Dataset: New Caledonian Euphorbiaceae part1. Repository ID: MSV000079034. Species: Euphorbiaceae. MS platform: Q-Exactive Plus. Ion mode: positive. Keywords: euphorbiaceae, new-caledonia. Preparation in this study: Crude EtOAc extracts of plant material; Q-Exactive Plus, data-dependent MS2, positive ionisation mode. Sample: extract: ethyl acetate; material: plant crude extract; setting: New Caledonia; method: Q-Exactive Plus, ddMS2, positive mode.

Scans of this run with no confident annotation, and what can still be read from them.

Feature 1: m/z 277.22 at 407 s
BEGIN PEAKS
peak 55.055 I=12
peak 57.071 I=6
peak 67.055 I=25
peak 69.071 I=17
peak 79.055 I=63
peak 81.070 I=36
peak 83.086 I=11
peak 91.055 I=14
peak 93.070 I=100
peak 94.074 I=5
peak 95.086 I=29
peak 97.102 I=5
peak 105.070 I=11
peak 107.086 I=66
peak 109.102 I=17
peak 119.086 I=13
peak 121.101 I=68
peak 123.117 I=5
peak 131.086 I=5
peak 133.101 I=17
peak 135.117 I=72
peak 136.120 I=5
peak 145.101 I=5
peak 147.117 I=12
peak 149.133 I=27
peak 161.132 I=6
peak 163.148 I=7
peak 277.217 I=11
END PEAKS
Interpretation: Unassigned.

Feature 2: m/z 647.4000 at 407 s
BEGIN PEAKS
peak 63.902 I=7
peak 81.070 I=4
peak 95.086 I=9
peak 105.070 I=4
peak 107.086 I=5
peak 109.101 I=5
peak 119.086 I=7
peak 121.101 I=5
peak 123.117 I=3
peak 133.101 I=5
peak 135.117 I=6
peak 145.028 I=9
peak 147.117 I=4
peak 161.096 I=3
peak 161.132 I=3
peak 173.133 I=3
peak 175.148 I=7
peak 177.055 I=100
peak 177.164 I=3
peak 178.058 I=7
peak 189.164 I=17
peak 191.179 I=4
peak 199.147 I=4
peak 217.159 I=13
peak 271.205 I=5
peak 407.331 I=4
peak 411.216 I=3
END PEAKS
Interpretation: By mass alone: 119.086 C9H11+, 109.101 C8H13+, 107.086 C8H11+, 95.086 C7H11+.

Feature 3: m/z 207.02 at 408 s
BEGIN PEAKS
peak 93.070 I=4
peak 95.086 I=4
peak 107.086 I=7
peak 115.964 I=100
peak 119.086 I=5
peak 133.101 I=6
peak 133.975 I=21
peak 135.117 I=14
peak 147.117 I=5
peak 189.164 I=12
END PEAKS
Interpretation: No annotation.

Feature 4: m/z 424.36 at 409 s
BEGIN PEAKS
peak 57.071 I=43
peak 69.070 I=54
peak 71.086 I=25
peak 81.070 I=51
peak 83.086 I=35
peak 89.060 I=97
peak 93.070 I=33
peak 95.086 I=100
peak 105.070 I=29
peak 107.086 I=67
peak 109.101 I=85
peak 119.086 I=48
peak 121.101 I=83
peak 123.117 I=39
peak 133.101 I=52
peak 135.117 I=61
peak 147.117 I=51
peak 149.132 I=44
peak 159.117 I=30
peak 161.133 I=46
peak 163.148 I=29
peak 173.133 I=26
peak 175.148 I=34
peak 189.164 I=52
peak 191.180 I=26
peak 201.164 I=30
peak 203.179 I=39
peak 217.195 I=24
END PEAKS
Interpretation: By mass alone: 173.133 C13H17+, 163.148 C12H19+, 161.133 C12H17+, 149.132 C11H17+, 119.086 C9H11+, 109.101 C8H13+, 107.086 C8H11+, 105.070 C8H9+, 95.086 C7H11+, 93.070 C7H9+, 89.060 C4H9O2+, 83.086 C6H11+, 81.070 C6H9+, 69.070 C5H9+. Possible markers: 89.060 (polyethylene glycol unit).

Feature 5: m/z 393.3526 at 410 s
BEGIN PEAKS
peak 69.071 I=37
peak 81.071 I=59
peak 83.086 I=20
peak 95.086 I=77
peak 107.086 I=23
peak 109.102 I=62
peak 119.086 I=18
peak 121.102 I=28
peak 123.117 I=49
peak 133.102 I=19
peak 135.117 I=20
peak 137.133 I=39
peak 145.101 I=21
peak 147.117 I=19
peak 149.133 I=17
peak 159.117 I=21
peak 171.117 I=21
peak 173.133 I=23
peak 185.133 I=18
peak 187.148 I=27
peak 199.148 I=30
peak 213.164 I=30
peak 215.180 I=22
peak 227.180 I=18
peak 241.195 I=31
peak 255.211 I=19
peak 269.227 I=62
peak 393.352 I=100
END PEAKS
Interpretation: By mass alone: 173.133 C13H17+, 171.117 C13H15+, 149.133 C11H17+, 137.133 C10H17+, 119.086 C9H11+, 109.102 C8H13+, 107.086 C8H11+, 95.086 C7H11+, 83.086 C6H11+.

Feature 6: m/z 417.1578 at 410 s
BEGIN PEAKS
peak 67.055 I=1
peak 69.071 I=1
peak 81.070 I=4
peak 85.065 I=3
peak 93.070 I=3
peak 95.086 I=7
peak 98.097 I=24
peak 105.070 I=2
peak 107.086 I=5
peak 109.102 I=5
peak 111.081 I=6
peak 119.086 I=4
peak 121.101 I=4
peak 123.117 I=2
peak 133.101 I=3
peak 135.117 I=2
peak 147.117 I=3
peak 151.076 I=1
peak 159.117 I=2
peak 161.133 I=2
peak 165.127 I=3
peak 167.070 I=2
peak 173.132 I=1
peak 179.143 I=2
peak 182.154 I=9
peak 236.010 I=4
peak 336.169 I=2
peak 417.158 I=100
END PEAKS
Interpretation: By mass alone: 165.127 C11H17O+, 161.133 C12H17+, 151.076 C9H11O2+, 119.086 C9H11+, 111.081 C7H11O+, 109.102 C8H13+, 107.086 C8H11+, 105.070 C8H9+, 98.097 C6H12N+, 95.086 C7H11+, 93.070 C7H9+, 85.065 C5H9O+, 81.070 C6H9+.

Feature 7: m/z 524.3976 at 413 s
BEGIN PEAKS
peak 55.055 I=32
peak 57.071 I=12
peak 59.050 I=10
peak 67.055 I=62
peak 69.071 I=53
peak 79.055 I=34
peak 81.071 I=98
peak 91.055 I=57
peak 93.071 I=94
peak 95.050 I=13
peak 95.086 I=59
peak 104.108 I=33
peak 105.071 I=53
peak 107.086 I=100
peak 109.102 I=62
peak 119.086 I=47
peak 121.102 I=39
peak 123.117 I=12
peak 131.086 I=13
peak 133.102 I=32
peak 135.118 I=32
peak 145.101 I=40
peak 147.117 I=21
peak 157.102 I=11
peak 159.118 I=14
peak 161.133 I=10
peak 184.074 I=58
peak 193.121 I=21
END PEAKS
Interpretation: By mass alone: 161.133 C12H17+, 131.086 C10H11+, 119.086 C9H11+, 109.102 C8H13+, 107.086 C8H11+, 105.071 C8H9+.

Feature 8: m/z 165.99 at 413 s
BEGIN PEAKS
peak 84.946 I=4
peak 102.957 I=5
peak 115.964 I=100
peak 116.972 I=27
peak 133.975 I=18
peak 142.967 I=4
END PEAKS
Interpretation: Reads as inorganic or metal-containing ion. Confidence 0.80.
